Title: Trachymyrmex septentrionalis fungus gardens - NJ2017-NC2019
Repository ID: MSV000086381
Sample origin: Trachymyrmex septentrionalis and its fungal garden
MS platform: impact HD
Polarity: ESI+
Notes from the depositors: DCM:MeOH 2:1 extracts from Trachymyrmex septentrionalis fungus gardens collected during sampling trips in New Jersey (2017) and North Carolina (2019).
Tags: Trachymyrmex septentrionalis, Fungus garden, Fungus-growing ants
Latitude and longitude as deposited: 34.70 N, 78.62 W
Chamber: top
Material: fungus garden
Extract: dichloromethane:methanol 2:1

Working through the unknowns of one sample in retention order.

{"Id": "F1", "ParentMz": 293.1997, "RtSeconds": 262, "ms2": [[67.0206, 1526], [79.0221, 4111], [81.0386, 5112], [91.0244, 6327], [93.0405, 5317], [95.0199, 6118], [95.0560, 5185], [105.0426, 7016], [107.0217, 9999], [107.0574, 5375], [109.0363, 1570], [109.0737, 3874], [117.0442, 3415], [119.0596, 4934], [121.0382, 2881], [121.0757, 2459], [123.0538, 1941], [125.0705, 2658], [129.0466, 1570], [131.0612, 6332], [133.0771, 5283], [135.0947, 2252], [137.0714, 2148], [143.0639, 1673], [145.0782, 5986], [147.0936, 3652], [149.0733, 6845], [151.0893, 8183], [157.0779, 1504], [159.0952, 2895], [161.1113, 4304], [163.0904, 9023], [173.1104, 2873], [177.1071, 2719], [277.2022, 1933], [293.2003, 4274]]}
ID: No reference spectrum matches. No formula scored well. By mass alone: 121.0757 C7H9N2+.

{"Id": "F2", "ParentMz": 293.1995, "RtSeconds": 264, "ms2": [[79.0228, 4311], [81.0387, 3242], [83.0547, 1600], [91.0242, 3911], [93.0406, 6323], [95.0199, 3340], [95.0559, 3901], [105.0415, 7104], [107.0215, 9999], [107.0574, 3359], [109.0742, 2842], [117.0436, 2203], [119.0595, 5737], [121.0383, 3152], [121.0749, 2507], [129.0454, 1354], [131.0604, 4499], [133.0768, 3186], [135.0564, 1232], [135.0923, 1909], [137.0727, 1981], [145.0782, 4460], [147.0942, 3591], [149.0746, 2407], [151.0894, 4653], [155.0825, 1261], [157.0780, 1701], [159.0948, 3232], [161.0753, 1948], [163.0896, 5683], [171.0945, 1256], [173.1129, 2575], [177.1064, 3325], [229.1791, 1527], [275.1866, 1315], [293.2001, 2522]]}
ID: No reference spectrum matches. No formula scored well.

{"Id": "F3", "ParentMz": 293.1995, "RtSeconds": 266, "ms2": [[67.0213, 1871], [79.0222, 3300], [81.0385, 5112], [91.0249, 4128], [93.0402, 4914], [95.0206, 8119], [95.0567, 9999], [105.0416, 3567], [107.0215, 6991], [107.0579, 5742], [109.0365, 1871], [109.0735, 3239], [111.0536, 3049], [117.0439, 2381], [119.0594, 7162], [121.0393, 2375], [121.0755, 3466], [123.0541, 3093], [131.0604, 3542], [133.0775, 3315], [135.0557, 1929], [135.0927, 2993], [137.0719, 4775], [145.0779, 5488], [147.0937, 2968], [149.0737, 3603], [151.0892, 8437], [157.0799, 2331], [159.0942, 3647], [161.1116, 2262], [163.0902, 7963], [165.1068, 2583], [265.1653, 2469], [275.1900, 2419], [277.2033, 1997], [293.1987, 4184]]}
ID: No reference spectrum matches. No formula scored well.

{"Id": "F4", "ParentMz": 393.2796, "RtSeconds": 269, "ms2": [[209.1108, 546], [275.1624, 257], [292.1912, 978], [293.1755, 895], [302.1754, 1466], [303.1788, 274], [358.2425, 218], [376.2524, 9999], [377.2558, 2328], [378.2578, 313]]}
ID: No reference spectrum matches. Candidate ion formulas, none certain: C19H41N2O4S+ (score 0.28, explains 34%). Neutral losses: NH3 to 376.2524.

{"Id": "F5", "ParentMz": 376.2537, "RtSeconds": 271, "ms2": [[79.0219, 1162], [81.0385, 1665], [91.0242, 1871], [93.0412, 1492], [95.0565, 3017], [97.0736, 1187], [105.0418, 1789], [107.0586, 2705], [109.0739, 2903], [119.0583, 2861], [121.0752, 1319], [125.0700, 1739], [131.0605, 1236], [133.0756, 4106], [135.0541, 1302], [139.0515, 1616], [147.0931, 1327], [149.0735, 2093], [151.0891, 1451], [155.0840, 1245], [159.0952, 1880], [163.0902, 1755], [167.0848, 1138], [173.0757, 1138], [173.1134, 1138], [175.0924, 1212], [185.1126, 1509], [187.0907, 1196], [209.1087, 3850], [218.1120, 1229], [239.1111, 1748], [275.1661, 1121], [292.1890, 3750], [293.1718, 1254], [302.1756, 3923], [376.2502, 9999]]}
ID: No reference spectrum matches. No formula scored well.

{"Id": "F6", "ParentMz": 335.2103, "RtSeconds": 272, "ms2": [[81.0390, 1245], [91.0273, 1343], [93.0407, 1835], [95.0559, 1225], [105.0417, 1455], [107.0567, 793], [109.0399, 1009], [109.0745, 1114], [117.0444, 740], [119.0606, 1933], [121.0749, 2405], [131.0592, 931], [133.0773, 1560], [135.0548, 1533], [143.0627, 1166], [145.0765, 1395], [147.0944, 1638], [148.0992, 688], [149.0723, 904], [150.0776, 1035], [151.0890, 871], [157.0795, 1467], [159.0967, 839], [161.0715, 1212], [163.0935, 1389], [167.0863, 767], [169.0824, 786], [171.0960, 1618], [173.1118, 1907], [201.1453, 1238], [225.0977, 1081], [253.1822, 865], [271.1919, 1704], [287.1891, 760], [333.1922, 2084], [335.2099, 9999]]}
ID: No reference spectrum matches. No formula scored well. By mass alone: 119.0606 C7H7N2+, 117.0444 C7H5N2+, 109.0399 C5H5N2O+.

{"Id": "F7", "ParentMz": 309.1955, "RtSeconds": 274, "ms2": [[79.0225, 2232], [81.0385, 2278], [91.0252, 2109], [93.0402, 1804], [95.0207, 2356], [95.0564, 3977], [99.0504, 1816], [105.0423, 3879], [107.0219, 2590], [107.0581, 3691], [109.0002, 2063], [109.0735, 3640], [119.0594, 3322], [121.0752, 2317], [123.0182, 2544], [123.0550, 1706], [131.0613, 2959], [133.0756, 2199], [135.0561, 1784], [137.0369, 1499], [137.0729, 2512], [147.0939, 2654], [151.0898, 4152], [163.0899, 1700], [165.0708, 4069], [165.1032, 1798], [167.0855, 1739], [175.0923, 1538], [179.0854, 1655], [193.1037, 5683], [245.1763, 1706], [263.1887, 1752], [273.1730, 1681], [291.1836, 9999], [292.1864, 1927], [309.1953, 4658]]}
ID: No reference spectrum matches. No formula scored well. Neutral losses: H2O to 291.1836, 2 H2O to 273.1730, CH2O2 to 263.1887. By mass alone: 123.0550 C6H7N2O+.

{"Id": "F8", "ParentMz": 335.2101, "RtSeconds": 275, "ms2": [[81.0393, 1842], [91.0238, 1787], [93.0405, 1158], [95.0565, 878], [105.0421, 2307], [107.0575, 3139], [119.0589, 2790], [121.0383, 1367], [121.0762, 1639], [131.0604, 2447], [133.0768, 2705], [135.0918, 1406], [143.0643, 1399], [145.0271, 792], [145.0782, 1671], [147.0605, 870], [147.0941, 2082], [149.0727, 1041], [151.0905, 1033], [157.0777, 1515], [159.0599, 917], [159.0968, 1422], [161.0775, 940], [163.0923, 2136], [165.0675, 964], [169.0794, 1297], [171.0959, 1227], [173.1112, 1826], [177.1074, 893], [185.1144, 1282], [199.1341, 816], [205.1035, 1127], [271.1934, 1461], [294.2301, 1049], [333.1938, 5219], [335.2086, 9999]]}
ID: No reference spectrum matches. No formula scored well. Neutral losses: CH2O2 + H2O to 271.1934. By mass alone: 135.0918 C8H11N2+, 121.0762 C7H9N2+.

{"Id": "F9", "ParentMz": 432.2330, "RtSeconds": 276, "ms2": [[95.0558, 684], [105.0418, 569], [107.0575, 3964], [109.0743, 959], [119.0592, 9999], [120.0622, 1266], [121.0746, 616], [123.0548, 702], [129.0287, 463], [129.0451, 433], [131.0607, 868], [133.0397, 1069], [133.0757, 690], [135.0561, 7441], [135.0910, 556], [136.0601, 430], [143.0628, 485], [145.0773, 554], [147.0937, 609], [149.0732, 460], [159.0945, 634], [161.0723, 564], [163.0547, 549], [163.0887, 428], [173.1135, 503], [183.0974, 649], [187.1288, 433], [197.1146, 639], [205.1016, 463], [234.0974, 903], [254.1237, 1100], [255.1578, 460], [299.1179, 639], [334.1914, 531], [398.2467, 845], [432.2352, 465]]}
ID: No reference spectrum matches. No formula scored well. By mass alone: 163.0547 C13H7+.

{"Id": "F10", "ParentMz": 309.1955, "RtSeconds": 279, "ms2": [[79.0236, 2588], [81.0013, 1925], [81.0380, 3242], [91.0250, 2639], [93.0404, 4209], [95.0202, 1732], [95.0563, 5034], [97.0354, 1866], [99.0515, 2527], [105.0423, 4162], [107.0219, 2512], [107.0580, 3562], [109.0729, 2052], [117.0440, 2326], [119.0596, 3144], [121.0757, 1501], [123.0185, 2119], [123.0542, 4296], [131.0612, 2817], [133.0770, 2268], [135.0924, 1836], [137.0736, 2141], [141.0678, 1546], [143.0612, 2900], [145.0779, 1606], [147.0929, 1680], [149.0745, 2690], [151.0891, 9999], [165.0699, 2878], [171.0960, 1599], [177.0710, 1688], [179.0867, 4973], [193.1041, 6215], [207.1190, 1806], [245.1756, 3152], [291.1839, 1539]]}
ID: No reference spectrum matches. No formula scored well. Neutral losses: H2O to 291.1839. By mass alone: 121.0757 C7H9N2+.

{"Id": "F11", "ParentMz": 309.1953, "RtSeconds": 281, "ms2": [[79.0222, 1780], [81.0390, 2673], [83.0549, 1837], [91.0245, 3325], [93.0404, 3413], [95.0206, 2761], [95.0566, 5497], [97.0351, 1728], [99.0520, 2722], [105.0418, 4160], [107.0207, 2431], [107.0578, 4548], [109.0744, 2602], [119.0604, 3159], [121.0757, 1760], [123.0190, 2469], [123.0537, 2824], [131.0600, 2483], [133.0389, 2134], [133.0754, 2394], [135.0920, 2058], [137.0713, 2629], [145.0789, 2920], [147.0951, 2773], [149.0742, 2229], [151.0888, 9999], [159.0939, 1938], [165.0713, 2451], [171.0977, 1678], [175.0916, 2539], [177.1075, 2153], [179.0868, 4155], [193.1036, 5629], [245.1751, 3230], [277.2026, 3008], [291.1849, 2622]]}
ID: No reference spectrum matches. No formula scored well. Neutral losses: H2O to 291.1849. By mass alone: 137.0713 C7H9N2O+, 135.0920 C8H11N2+, 121.0757 C7H9N2+, 119.0604 C7H7N2+.

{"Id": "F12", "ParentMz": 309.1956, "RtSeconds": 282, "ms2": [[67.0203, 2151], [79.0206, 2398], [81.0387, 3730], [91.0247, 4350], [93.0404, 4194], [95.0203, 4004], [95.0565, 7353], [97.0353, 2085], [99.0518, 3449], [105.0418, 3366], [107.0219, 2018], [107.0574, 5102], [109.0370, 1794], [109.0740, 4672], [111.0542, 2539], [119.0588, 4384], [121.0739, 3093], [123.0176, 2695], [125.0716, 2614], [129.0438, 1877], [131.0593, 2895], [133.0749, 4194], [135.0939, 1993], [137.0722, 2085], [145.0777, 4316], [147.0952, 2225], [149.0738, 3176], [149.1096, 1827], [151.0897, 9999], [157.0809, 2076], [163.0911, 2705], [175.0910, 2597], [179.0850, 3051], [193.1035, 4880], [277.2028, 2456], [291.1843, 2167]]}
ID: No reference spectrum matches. No formula scored well. Neutral losses: H2O to 291.1843.

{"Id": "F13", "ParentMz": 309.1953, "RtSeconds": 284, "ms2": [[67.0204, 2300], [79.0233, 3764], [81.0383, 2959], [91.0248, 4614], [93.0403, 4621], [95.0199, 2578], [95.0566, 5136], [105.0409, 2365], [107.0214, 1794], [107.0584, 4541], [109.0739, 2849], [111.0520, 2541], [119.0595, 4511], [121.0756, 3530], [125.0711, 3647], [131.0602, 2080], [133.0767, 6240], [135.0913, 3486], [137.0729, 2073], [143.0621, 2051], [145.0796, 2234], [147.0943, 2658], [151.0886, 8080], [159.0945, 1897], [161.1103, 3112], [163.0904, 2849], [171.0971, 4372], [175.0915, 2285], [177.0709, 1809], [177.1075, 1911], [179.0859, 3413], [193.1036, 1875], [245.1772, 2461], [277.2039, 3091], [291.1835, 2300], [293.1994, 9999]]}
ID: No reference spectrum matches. No formula scored well. Neutral losses: H2O to 291.1835. By mass alone: 135.0913 C8H11N2+, 125.0711 C6H9N2O+, 121.0756 C7H9N2+.

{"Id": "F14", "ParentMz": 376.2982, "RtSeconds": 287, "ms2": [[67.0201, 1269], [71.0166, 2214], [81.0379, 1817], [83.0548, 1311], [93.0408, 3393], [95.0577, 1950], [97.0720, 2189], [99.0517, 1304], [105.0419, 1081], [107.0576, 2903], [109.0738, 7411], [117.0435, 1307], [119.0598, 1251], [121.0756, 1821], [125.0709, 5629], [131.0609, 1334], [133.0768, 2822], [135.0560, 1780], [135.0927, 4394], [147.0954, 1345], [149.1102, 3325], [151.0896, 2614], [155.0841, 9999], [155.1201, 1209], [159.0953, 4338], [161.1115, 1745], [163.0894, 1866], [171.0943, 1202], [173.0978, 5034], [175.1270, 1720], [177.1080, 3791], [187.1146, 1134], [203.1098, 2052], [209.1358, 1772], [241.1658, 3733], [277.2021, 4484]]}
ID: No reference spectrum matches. No formula scored well. By mass alone: 125.0709 C6H9N2O+, 121.0756 C7H9N2+.

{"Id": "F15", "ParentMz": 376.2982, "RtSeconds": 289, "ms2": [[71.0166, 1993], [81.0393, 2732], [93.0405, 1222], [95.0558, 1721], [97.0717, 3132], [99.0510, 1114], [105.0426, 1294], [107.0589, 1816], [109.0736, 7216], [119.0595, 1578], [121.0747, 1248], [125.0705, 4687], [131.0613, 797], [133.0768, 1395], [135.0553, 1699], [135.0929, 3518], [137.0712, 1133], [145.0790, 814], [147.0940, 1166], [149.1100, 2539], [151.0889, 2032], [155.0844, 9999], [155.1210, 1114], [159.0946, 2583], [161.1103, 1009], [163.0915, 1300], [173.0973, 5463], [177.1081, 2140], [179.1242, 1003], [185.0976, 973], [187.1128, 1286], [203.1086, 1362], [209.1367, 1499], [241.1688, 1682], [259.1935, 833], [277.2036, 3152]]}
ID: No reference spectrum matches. No formula scored well. By mass alone: 137.0712 C7H9N2O+, 125.0705 C6H9N2O+.

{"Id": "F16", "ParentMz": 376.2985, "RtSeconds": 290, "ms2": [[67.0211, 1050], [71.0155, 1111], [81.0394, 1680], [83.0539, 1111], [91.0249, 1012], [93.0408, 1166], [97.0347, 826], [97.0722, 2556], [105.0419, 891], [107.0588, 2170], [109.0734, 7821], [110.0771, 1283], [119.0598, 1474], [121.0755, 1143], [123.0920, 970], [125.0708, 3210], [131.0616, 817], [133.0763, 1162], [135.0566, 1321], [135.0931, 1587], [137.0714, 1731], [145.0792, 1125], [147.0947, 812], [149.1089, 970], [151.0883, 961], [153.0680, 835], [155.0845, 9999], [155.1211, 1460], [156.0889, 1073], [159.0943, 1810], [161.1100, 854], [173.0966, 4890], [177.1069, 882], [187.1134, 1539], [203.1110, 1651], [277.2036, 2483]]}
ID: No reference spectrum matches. No formula scored well. By mass alone: 137.0714 C7H9N2O+, 125.0708 C6H9N2O+, 123.0920 C7H11N2+.
